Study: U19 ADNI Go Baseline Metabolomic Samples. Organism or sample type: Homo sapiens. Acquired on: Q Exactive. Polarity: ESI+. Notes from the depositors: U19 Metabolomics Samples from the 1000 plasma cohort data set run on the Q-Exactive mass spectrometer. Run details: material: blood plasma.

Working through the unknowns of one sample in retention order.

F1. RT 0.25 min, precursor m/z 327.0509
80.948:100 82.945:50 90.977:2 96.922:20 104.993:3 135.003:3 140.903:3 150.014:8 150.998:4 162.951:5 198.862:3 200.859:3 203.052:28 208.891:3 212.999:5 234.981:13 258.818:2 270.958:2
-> Likely inorganic or metal-containing ion.

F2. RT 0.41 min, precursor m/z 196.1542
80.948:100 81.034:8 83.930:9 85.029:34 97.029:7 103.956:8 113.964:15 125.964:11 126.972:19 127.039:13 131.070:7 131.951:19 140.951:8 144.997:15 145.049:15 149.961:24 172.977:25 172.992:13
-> Formula: undetermined. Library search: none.

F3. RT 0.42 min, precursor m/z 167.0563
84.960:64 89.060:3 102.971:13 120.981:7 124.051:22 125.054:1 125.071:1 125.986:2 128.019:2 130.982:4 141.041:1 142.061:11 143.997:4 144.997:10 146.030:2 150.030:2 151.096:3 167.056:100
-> Likely formula C6H6N4O2 ([M+H]+, ion C6H7N4O2+).

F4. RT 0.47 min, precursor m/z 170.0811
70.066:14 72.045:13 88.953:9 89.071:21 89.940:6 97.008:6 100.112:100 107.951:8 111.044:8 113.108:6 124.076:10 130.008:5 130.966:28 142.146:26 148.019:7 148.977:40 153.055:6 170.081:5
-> Composition C8H12NO3+; not identified further. A better scan would help confirm this. Much of the strong signal is not assigned to this ion.

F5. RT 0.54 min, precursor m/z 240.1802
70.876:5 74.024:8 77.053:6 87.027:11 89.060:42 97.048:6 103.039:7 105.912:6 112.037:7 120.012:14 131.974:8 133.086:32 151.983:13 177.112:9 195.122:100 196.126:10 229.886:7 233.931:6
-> Likely formula C10H22O5 ([M+NH4]+, ion C10H26NO5+). Likely class: Organooxygen compounds. A better scan would help confirm this.
Assigned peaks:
89.060 C4H9O2+
103.039 C4H7O3+
177.112 C8H17O4+ loss of C2H9NO
195.122 C8H19O5+ loss of C2H7N
Candidates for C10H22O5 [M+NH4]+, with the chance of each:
3,6,9,12-Tetraoxatetradecan-1-ol, CCOCCOCCOCCOCCO: 46%
not listed: 54%

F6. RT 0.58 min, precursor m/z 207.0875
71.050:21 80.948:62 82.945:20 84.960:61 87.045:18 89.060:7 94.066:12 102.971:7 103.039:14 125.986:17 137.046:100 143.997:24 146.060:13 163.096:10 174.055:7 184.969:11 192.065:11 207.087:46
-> Composition C9H11N4O2+; not identified further. A better scan would help confirm this.

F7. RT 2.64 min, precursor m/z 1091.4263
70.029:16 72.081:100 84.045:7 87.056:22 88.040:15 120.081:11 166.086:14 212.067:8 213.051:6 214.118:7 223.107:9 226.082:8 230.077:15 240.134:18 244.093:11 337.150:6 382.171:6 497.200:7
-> Fragments with one fitting formula: 120.081 C8H10N+, 87.056 C3H7N2O+. Formula: undetermined. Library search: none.

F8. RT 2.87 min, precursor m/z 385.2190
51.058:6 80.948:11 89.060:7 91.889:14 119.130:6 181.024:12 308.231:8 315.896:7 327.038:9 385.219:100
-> Tentative composition C18H34NaO7+. This ion alone may not settle the call.

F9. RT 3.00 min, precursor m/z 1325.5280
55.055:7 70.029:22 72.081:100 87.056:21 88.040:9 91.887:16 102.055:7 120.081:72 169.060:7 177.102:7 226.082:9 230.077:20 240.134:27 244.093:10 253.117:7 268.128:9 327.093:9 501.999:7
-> Fragments with one fitting formula: 120.081 C8H10N+, 102.055 C4H8NO2+, 88.040 C3H6NO2+, 87.056 C3H7N2O+. Possible markers: 120.081 (phenylalanine immonium). Formula: undetermined. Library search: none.

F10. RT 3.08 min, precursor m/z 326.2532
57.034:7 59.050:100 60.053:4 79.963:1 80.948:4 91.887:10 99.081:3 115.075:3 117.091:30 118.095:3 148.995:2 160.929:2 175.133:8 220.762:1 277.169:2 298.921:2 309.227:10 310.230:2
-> [M+NH4]+ of C15H32O6; best candidate, uncertain: PPG (5), CC(O)COC(C)COC(C)COC(C)COC(C)CO. Likely class: Organooxygen compounds.
Assigned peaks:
57.034 C3H5O+
59.050 C3H7O+
117.091 C6H13O2+
175.133 C9H19O3+
309.227 C15H33O6+ loss of NH3
Candidates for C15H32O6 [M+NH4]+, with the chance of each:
PPG (5), CC(O)COC(C)COC(C)COC(C)COC(C)CO: 70%
OCCCOCCCOCCCOCCCOCCCO: 9%
CC(O)COCC(C)OC(C)COCC(C)OC(C)CO: 3%
not listed: 18%

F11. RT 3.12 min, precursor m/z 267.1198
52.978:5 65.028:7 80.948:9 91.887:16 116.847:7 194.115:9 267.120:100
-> Tentative composition C12H20NaO5+. This ion alone may not settle the call.

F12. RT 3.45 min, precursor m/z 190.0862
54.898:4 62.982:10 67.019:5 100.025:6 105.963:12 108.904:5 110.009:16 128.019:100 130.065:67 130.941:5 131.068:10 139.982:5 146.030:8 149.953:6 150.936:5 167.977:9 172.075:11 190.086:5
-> Composition C11H12NO2+; not identified further. Much of the strong signal is not assigned to this ion.

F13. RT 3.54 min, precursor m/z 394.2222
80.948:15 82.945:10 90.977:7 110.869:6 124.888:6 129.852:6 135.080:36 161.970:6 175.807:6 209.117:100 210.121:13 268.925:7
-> [M+NH4]+ of C21H28O6, probably Bisphenol A bis(2,3-dihydroxypropyl) ether, CC(C)(c1ccc(OCC(O)CO)cc1)c1ccc(OCC(O)CO)cc1. Likely class: Benzene and substituted derivatives. A better scan would help confirm this.
Assigned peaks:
135.080 C9H11O+
209.117 C12H17O3+
Candidates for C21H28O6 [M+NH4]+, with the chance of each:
Bisphenol A bis(2,3-dihydroxypropyl) ether, CC(C)(c1ccc(OCC(O)CO)cc1)c1ccc(OCC(O)CO)cc1: 87%
not listed: 13%

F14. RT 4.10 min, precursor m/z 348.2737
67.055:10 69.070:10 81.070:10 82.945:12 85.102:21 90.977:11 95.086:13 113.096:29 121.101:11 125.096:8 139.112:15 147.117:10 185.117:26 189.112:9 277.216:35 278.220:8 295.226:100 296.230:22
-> Tentatively the lipid FA 18:1;O3 (C18H34O5, [M+NH4]+).
Assigned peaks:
67.055 C5H7+
69.070 C5H9+
81.070 C6H9+
85.102 C6H13+
95.086 C7H11+
113.096 C7H13O+
121.101 C9H13+
125.096 C8H13O+
139.112 C9H15O+
147.117 C11H15+
185.117 C10H17O3+
189.112 C9H17O4+
277.216 C18H29O2+ loss of H9NO3
295.226 C18H31O3+ loss of 2 H2O + NH3

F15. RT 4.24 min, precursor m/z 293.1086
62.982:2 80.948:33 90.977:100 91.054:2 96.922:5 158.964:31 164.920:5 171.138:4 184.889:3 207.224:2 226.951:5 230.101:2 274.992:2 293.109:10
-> Likely inorganic or metal-containing ion.

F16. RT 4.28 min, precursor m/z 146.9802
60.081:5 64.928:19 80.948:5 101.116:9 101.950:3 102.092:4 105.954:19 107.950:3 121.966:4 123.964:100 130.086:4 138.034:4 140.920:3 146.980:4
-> Likely inorganic or metal-containing ion.

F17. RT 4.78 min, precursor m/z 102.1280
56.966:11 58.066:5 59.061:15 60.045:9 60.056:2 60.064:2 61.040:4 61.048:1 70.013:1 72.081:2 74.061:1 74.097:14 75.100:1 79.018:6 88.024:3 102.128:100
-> Tentative composition C6H16N+.

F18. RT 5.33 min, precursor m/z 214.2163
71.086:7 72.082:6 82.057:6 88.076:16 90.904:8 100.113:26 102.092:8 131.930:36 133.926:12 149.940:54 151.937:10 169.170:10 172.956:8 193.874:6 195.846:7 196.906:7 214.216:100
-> Likely formula C13H27NO ([M+H]+, ion C13H28NO+).

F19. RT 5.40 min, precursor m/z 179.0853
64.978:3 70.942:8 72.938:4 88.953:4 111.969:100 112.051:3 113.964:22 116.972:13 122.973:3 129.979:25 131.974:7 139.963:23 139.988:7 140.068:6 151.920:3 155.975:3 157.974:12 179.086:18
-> Likely inorganic or metal-containing ion.

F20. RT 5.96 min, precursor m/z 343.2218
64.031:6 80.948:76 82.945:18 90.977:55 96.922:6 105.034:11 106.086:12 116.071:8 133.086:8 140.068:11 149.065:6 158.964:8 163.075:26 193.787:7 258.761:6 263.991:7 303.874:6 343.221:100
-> Fragments with one fitting formula: 133.086 C6H13O3+, 116.071 C5H10NO2+, 106.086 C4H12NO2+. Formula: undetermined. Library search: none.

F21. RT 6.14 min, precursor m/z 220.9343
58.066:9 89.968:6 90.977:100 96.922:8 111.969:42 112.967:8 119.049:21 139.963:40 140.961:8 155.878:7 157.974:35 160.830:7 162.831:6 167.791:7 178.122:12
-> Likely inorganic or metal-containing ion.

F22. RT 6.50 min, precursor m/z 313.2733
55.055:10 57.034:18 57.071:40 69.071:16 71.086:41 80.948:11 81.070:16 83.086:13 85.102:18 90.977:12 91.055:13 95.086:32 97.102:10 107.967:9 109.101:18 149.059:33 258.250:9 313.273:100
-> Probably MG 16:0, C19H38O4, as [M+H-H2O]+.
Assigned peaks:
55.055 C4H7+
57.034 C3H5O+
57.071 C4H9+
69.071 C5H9+
71.086 C5H11+
81.070 C6H9+
83.086 C6H11+
85.102 C6H13+
91.055 C7H7+
95.086 C7H11+
97.102 C7H13+
109.101 C8H13+
313.273 C19H37O3+ precursor

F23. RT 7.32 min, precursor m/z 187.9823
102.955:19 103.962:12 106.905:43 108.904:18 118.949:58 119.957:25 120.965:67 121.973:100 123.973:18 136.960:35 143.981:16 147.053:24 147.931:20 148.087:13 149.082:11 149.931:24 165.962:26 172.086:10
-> Likely inorganic or metal-containing ion.

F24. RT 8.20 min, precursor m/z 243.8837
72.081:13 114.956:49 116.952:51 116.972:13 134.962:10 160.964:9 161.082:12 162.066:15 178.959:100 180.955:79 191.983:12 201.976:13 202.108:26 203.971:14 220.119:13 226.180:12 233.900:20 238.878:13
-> Likely inorganic or metal-containing ion.

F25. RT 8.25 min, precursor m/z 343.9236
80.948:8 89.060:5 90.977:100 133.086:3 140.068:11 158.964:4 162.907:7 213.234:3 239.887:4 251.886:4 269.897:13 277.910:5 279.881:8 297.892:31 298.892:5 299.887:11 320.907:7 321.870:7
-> Likely inorganic or metal-containing ion.

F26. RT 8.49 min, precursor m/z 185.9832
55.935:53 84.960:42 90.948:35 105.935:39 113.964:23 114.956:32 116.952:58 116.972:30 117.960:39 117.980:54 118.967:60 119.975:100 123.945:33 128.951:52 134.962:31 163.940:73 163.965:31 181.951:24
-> Likely inorganic or metal-containing ion.
